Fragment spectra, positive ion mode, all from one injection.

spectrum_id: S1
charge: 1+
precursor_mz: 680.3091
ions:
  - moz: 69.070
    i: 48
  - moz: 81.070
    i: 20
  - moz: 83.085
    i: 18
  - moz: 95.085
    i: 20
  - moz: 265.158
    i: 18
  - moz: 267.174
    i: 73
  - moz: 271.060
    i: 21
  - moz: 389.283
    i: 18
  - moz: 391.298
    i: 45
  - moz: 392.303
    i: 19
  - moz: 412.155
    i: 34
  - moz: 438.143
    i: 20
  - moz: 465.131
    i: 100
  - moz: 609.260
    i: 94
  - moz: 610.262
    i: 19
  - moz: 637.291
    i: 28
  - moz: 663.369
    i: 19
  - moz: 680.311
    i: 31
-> Low-mass fragments fit 95.085 C7H11+, 83.085 C6H11+, 81.070 C6H9+, 69.070 C5H9+. Candidate ion formulas, none certain: C30H50NO16+ (score 0.11, explains 87%). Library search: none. Retention time: 518 s.

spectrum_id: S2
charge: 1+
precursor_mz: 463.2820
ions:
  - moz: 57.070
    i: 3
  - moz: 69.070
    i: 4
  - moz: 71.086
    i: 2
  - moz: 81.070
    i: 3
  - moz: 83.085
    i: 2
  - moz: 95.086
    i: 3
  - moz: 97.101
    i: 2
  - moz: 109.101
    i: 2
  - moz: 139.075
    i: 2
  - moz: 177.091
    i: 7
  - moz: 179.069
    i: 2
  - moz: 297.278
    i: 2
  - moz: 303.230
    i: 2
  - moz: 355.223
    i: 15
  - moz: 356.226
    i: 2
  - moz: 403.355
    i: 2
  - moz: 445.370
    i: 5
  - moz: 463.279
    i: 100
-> C28H40NaO4+; most likely C28H40O4 as [M+Na]+. No structure assigned. A better scan would help confirm this. (p = 0.82). Retention time: 519 s.
Peaks:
  463.279: C28H40NaO4+ precursor
  355.223: C21H32NaO3+
  179.069: C10H11O3+
  177.091: C11H13O2+
  139.075: C8H11O2+
  109.101: C8H13+
  97.101: C7H13+
  95.086: C7H11+
  83.085: C6H11+
  81.070: C6H9+
  71.086: C5H11+
  69.070: C5H9+
  57.070: C4H9+
Candidates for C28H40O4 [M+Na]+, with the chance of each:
  Jiangxienone, CC(C)C(C)C=CC(C)C1CCC2C(=CC(=O)OC3(C)CCC=CC3=O)C(=O)CCC21C (25%)
  CCCCCC=CCC1OC1C=CC(CC=CCCCC(=O)OC)OCc1ccccc1 (5%)
  C=CC1(C)CC(O)C2(C)C(C)CCC3(CCC(=O)C32)C(C)C1OCOCc1ccccc1 (3%)
  none of these (67%)

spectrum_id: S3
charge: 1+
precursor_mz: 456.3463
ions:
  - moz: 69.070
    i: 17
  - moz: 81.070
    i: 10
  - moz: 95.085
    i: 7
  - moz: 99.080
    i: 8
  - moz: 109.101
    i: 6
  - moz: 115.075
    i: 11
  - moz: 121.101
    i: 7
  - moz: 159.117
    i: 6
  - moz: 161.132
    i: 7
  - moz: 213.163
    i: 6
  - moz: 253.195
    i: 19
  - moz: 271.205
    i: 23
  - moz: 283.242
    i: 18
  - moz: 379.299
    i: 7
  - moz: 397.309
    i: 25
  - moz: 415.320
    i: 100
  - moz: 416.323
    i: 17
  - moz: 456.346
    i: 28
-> Ion formula probably C29H46NO3+. (p = 0.55). Retention time: 521 s.
Peaks:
  456.346: C29H46NO3+ precursor
  415.320: C27H43O3+ loss of C2H3N
  397.309: C27H41O2+ loss of C2H5NO
  379.299: C27H39O+ loss of C2H7NO2
  283.242: C21H31+
  271.205: C19H27O+
  253.195: C19H25+
  213.163: C16H21+
  161.132: C12H17+
  159.117: C12H15+
  121.101: C9H13+
  115.075: C6H11O2+
  109.101: C8H13+
  99.080: C6H11O+
  95.085: C7H11+
  81.070: C6H9+
  69.070: C5H9+

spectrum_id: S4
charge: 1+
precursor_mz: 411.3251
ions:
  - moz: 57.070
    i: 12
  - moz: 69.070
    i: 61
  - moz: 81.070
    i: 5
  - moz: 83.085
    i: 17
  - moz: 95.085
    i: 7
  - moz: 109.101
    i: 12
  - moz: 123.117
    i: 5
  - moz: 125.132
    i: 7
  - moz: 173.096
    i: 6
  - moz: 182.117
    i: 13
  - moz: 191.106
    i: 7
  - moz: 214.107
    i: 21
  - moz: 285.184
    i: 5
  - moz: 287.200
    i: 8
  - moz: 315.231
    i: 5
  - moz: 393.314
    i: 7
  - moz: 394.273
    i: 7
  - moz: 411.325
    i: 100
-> C28H43O2+; most likely C28H42O2 as [M+H]+. No structure assigned. A better scan would help confirm this. (p = 0.82). Retention time: 521 s.
Peaks:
  411.325: C28H43O2+ precursor
  393.314: C28H41O+ loss of H2O
  315.231: C21H31O2+ loss of C7H12
  287.200: C19H27O2+
  285.184: C19H25O2+
  191.106: C12H15O2+
  173.096: C12H13O+
  125.132: C9H17+
  123.117: C9H15+
  109.101: C8H13+
  95.085: C7H11+
  83.085: C6H11+
  81.070: C6H9+
  69.070: C5H9+
  57.070: C4H9+
Candidates, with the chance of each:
  CC(C)C(C)C=CC(C)C1CCC2C3=C(CCC21C)C1(C)CCC(O)CC1=CC3=O as [M+H]+ (29%)
  Ergosterol peroxide, CC(C)C(C)C=CC(C)C1CCC2C1(C)CCC1C23C=CC2(CC(O)CCC12C)OO3 as [M+H-H2O]+ (4%)
  none of these (67%)

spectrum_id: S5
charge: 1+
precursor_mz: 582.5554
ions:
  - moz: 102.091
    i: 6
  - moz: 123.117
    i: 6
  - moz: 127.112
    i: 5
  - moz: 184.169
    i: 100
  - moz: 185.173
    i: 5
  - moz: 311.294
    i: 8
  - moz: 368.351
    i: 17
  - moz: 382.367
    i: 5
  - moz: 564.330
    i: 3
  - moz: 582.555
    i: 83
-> Ion formula probably C35H72N3O3+. A better scan would help confirm this. (p = 0.71). Retention time: 522 s.
Peaks:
  582.555: C35H72N3O3+ precursor
  382.367: C24H48NO2+
  368.351: C23H46NO2+
  311.294: C20H39O2+
  184.169: C11H22NO+
  127.112: C8H15O+
  123.117: C9H15+
  102.091: C5H12NO+

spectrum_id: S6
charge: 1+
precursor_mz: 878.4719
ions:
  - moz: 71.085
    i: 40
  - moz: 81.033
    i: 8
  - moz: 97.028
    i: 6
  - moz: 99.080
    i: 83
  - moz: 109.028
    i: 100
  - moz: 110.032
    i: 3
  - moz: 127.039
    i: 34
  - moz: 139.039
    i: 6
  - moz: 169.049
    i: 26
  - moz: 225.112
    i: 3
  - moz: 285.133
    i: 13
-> C42H72NO18+; most likely C42H68O18 as [M+NH4]+. No structure assigned. (p = 0.83). Retention time: 522 s.
Peaks:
  285.133: C14H21O6+
  169.049: C8H9O4+
  139.039: C7H7O3+
  127.039: C6H7O3+
  109.028: C6H5O2+
  99.080: C6H11O+
  97.028: C5H5O2+
  81.033: C5H5O+
  71.085: C5H11+

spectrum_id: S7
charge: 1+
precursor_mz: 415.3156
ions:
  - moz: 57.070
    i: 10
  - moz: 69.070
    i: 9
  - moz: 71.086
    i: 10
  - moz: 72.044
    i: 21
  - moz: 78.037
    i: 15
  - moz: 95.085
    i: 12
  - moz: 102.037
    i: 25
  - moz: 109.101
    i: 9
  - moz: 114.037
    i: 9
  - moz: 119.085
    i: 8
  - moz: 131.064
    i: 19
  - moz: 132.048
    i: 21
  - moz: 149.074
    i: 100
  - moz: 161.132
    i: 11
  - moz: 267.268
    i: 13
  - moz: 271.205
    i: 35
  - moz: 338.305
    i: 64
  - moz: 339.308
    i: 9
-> Low-mass fragments fit 161.132 C12H17+, 119.085 C9H11+, 109.101 C8H13+, 95.085 C7H11+, 72.044 C3H6NO+, 71.086 C5H11+, 69.070 C5H9+, 57.070 C4H9+. No formula scored well. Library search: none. Retention time: 523 s.

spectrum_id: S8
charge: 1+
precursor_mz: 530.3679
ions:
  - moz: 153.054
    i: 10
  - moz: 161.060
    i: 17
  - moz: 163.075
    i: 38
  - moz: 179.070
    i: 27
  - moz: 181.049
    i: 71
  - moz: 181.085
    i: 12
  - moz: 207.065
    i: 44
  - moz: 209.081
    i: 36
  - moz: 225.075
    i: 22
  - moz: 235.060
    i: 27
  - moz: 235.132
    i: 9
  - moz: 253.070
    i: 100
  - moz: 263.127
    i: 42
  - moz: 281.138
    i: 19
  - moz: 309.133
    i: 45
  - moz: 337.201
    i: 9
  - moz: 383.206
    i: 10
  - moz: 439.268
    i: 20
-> C28H52NO8+; most likely C28H48O8 as [M+NH4]+. No structure assigned. (p = 0.87). Retention time: 523 s.
Peaks:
  281.138: C15H21O5+
  263.127: C15H19O4+
  253.070: C12H13O6+
  235.132: C14H19O3+
  235.060: C12H11O5+
  225.075: C11H13O5+
  209.081: C11H13O4+
  207.065: C11H11O4+
  181.085: C10H13O3+
  181.049: C9H9O4+
  179.070: C10H11O3+
  163.075: C10H11O2+
  161.060: C10H9O2+
  153.054: C8H9O3+

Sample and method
Species: Alternaria
MS platform: Q Exactive
Study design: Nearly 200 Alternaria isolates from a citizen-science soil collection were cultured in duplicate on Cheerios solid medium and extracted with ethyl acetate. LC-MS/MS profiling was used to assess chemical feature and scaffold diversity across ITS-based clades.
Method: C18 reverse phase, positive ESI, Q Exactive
Extract: ethyl acetate
Material: fungal culture extract
Time: 3 weeks
Data set: Chemical and Genetic Fungal Diversity
MassIVE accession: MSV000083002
